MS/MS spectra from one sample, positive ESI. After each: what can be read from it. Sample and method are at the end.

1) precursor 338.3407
256.2637,100 "C16H34NO+ loss of C6H10";
338.3394,18 "C22H44NO+ (precursor)";
257.2636,15;
142.1227,4 "C8H16NO+";
137.1338,4 "C10H17+"
Identity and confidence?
Tentatively N-cyclohexylhexadecanamide, CCCCCCCCCCCCCCCC(=O)NC1CCCCC1 or a related isomer (C22H43NO, [M+H]+). This scan alone may not settle the call. Estimated probability 0.66. Observed at 554 s.
Chance of each structure for C22H43NO [M+H]+: 0.66 N-cyclohexylhexadecanamide, CCCCCCCCCCCCCCCC(=O)NC1CCCCC1; 0.34 other

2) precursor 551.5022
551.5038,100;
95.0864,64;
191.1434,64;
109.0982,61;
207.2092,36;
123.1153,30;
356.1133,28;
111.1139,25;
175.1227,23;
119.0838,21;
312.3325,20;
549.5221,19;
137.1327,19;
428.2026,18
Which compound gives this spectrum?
Tentative composition C35H67O4+. Much of the strong signal is not assigned to this ion. Observed at 560 s.

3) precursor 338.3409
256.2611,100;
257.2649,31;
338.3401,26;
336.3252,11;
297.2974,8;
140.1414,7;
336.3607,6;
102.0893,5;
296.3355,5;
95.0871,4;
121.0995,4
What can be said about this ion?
Ion formula C22H44NO+; adduct and structure open. This scan alone may not settle the call. Observed at 565 s.

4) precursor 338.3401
256.2627,100 "C16H34NO+ loss of C6H10";
336.3259,12;
257.2609,10;
95.0827,4
What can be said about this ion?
Likely formula C22H43NO ([M+H]+, ion C22H44NO+). This scan alone may not settle the call. Estimated probability 0.87. Observed at 566 s.
Chance of each structure for C22H43NO [M+H]+: 0.31 N-cyclohexylhexadecanamide, CCCCCCCCCCCCCCCC(=O)NC1CCCCC1; 0.69 other

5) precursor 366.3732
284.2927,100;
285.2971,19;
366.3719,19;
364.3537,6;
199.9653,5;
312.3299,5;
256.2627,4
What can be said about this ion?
Tentative composition C24H48NO+. This scan alone may not settle the call. Observed at 568 s.

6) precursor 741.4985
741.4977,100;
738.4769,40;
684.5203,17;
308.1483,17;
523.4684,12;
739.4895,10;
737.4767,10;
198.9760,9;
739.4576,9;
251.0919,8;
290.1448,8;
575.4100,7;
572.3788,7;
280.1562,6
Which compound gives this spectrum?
Formula: undetermined. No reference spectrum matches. Observed at 569 s.

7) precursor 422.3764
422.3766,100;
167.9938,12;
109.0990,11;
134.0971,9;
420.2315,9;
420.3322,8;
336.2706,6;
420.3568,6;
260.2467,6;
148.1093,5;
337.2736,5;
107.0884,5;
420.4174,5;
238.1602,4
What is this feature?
Tentative composition C30H48N+. This scan alone may not settle the call. Observed at 569 s.

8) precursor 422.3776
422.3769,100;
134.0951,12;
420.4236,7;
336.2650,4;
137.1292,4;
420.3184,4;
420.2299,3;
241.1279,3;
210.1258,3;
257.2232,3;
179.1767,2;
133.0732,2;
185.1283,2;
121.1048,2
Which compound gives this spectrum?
Tentative composition C30H48N+. This scan alone may not settle the call. Observed at 570 s.

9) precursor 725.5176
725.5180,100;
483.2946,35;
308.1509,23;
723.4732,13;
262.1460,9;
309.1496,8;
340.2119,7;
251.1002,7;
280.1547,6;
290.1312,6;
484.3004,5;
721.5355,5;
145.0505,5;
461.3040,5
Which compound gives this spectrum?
Formula: undetermined. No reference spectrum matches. Observed at 570 s.

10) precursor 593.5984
310.3092,100 "C20H40NO+";
327.3353,18 "C20H43N2O+";
311.3111,17;
309.3241,15
Identity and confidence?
Tentative composition C38H77N2O2+. This scan alone may not settle the call. Estimated probability 0.72. Observed at 571 s.
Chance of each structure for C38H76N2O2 [M+H]+: 0.24 CCCCCCCCCCCCCCCCCC(=O)NCCNC(=O)CCCCCCCCCCCCCCCCC; 0.04 CC(C)CCCCCCCCCCCCCCC(=O)NCCNC(=O)CCCCCCCCCCCCCCC(C)C; 0.72 other

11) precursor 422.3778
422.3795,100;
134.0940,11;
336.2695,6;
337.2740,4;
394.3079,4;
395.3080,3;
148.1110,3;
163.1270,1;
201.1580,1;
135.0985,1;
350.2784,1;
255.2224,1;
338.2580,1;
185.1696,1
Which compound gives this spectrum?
Tentative composition C30H48N+. Observed at 572 s.

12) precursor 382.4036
382.4019,100 "C25H52NO+ (precursor)";
130.1581,11 "C8H20N+";
326.3400,9 "C21H44NO+ loss of C4H8";
327.3440,4;
131.1597,1;
270.2751,1;
186.1774,1;
380.3968,1;
129.1525,1;
271.2833,1;
114.1218,1;
245.8426,1;
327.4027,1;
180.1715,1
What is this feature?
Tentative composition C25H52NO+. This scan alone may not settle the call. Estimated probability 0.70. Observed at 572 s.

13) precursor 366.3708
284.2939,100 "C18H38NO+ loss of C6H10";
366.3753,24 "C24H48NO+ (precursor)";
285.2961,10;
199.9684,7;
364.3023,6;
186.1817,5;
364.3548,5
What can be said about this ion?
Tentative composition C24H48NO+. This scan alone may not settle the call. Estimated probability 0.73. Observed at 578 s.

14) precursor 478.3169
167.9939,100;
460.3070,21 "C27H42NO5+ loss of H2O";
169.9863,12;
95.0916,9;
137.1361,9;
218.2012,9;
476.4258,9;
169.0013,8;
97.1002,8 "C7H13+";
135.1150,8;
177.1612,8;
258.1791,8;
151.1492,7 "C11H19+";
179.0887,7
Identity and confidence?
Tentative composition C27H44NO6+. Estimated probability 0.54. Observed at 580 s.

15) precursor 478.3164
167.9936,100;
169.9883,17;
277.0017,14;
460.3051,14 "C27H42NO5+ loss of H2O";
109.1015,11 "C8H13+";
461.3156,9;
203.1612,9;
227.0406,9;
111.1138,8;
219.1337,8;
349.2499,8;
476.4296,7;
430.2811,7;
299.2550,7
What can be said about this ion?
Tentative composition C27H44NO6+. Estimated probability 0.78. Observed at 580 s.

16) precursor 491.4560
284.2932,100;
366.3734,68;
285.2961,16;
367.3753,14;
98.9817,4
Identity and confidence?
Ranked ion formulas (unconfirmed): C31H59N2O2+ (44% of fragment height). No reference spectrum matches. Observed at 582 s.

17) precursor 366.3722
284.2938,100 "C18H38NO+ loss of C6H10";
366.3709,29 "C24H48NO+ (precursor)";
199.9628,13;
285.3036,12;
130.1684,5;
158.1587,5;
102.0895,4;
137.0961,4 "C9H13O+"
Identity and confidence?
Likely formula C24H47NO ([M+H]+, ion C24H48NO+). This scan alone may not settle the call. Estimated probability 0.87. Observed at 584 s.
Chance of each structure for C24H47NO [M+H]+: 0.38 N-cyclohexyloctadecanamide, CCCCCCCCCCCCCCCCCC(=O)NC1CCCCC1; 0.62 other

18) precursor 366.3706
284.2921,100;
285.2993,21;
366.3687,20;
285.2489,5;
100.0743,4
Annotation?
Ion formula C24H48NO+; adduct and structure open. This scan alone may not settle the call. Observed at 585 s.

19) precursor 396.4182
396.4178,100 "C26H54NO+ (precursor)";
326.3398,54 "C21H44NO+ loss of C5H10";
394.4026,24;
256.2637,22 "C16H34NO+";
327.3433,18;
159.1879,10;
158.1921,10;
313.3217,8;
158.1547,6 "C9H20NO+";
257.2638,5;
380.3218,4;
157.0282,3;
163.1603,3;
136.0987,3
What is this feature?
Likely amylamine-C21:0, CCCCCCCCCCCCCCCCCCCCC(=O)NCCCCC or a close isomer (C26H53NO, [M+H]+). This scan alone may not settle the call. Estimated probability 0.78. Observed at 585 s.
Chance of each structure for C26H53NO [M+H]+: 0.10 N-decylhexadecanamide, CCCCCCCCCCCCCCCC(=O)NCCCCCCCCCC; 0.05 amylamine-C21:0, CCCCCCCCCCCCCCCCCCCCC(=O)NCCCCC; 0.85 other

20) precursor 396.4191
396.4176,100 "C26H54NO+ (precursor)";
326.3406,55 "C21H44NO+ loss of C5H10";
256.2651,15 "C16H34NO+";
394.4017,14;
327.3524,8;
158.1866,7;
130.1570,4;
326.2915,4;
162.0934,3;
312.3211,3;
109.0996,3;
340.3445,2;
121.0940,2
Which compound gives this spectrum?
Likely amylamine-C21:0, CCCCCCCCCCCCCCCCCCCCC(=O)NCCCCC or a close isomer (C26H53NO, [M+H]+). Class: Fatty Acyls. This scan alone may not settle the call. Estimated probability 0.78. Observed at 585 s.
Chance of each structure for C26H53NO [M+H]+: 0.10 N-decylhexadecanamide, CCCCCCCCCCCCCCCC(=O)NCCCCCCCCCC; 0.05 amylamine-C21:0, CCCCCCCCCCCCCCCCCCCCC(=O)NCCCCC; 0.85 other

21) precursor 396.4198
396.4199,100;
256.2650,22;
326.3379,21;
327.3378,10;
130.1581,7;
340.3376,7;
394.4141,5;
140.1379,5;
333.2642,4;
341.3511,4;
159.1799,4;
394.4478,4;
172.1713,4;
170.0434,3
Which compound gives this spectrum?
Tentative composition C26H54NO+. Observed at 586 s.

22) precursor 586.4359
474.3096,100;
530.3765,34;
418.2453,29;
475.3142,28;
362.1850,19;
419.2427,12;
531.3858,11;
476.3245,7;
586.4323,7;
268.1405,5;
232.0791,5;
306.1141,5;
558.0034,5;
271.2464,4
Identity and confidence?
Tentative composition C36H61NO3P+. This scan alone may not settle the call. Observed at 587 s.

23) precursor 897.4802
563.2290,100 "C32H35O9+";
619.2910,35 "C36H43O9+";
564.2391,34 "C32H36O9+•";
675.3566,23 "C40H51O9+";
415.1689,15 "C30H23O2+";
620.2896,14;
416.1823,14 "C23H28O7+•";
711.2750,13 "C41H43O11+";
163.1102,12;
107.0499,11 "C7H7O+";
149.0705,10;
149.0492,9;
565.2542,9;
267.1212,9 "C14H19O5+"
Annotation?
Tentative composition C53H69O12+. Estimated probability 0.57. Observed at 587 s.
Chance of each structure for C53H68O12 [M+H]+: 0.14 CC(C)(C)c1cc(CCC(=O)OCC(COC(=O)CCc2ccc(O)cc2)(COC(=O)CCc2ccc(O)cc2)COC(=O)CCc2cc(C(C)(C)C)c(O)c(C(C)(C)C)c2)ccc1O (in silico); 0.86 other

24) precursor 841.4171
563.2291,100 "C32H35O9+";
619.2904,61 "C36H43O9+";
564.2306,51;
163.1131,23 "C11H15O+";
620.3008,22 "C36H44O9+•";
149.0555,15;
124.0799,13;
117.0923,12 "C6H13O2+";
675.3364,12;
676.3487,11 "C36H52O12+•";
565.2286,11 "C28H37O12+";
267.1361,10 "C18H19O2+";
415.1654,9;
758.0046,9
Annotation?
Tentative composition C49H61O12+. This scan alone may not settle the call. Estimated probability 0.76. Observed at 588 s.
Chance of each structure for C49H60O12 [M+H]+: 0.14 CC(C)(C)c1cc(CCC(=O)OCC(COC(=O)CCc2ccc(O)cc2)(COC(=O)CCc2ccc(O)cc2)COC(=O)CCc2ccc(O)cc2)cc(C(C)(C)C)c1O; 0.86 other

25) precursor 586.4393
474.3152,100 "C28H45NO3P+";
418.2488,32 "C24H37NO3P+";
558.0057,30;
530.3802,24 "C32H53NO3P+ loss of C4H8";
475.3217,20 "C28H46NO3P+•";
475.9962,19;
189.1618,16;
362.1861,14 "C20H29NO3P+";
332.9332,13;
179.1385,12;
207.1126,12;
252.1224,11;
417.2287,11;
242.1910,11 "C17H24N+"
What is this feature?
Likely formula C36H60NO3P ([M+H]+, ion C36H61NO3P+). This scan alone may not settle the call. Estimated probability 0.77. Observed at 589 s.
Chance of each structure for C36H60NO3P [M+H]+: 0.09 CCCCN(CCCC)P(=O)(Oc1ccc(C(C)(C)C)cc1C(C)(C)C)Oc1ccc(C(C)(C)C)cc1C(C)(C)C (in silico); 0.03 CC(C)(C)c1cc(C(C)(C)C)c(OP(N)(=O)Oc2c(C(C)(C)C)cc(C(C)(C)C)cc2C(C)(C)C)c(C(C)(C)C)c1 (in silico); 0.88 other

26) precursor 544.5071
284.2961,100 "C18H38NO+";
474.4664,23 "C32H60NO+ loss of C4H6O";
544.5005,20;
167.9926,16;
107.0858,15 "C8H11+";
285.2928,14;
475.4659,13;
236.2355,11;
306.2864,10;
325.2102,10;
236.2596,9;
270.2071,8;
223.1488,8 "C17H19+";
117.0665,8
What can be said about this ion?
Tentative composition C36H66NO2+. Estimated probability 0.71. Observed at 595 s.

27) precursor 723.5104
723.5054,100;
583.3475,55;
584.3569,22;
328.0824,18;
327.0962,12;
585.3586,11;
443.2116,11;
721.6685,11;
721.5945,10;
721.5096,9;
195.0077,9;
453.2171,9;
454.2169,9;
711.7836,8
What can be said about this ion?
Formula: undetermined. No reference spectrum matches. Observed at 603 s.

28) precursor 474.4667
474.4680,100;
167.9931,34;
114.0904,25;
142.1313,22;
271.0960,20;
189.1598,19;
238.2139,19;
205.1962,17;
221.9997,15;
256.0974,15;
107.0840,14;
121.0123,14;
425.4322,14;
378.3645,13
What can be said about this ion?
Formula: undetermined. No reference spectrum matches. Observed at 604 s.

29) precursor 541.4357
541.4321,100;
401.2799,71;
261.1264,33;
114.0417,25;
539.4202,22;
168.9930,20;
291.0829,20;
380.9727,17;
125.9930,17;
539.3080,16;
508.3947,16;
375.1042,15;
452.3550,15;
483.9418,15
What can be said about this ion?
Formula: undetermined. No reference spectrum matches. Observed at 605 s.

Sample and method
Source: Trachymyrmex septentrionalis fungus garden (with Leucoagaricus fungus)
MS platform: maXis
This injection: setting: North Carolina (colony collection site); health: healthy; extract: dichloromethane-methanol 2:1; latitude and longitude as deposited: 34.92 N, 79.35 W; material: fungus garden; method: UPLC C18 reversed phase, maXis Q-TOF, ESI positive
Title: Fungus-growing T. septentrionalis Gardens Extracts LC-MS/MS
Keywords: Trachymyrmex septentrionalis
Accession: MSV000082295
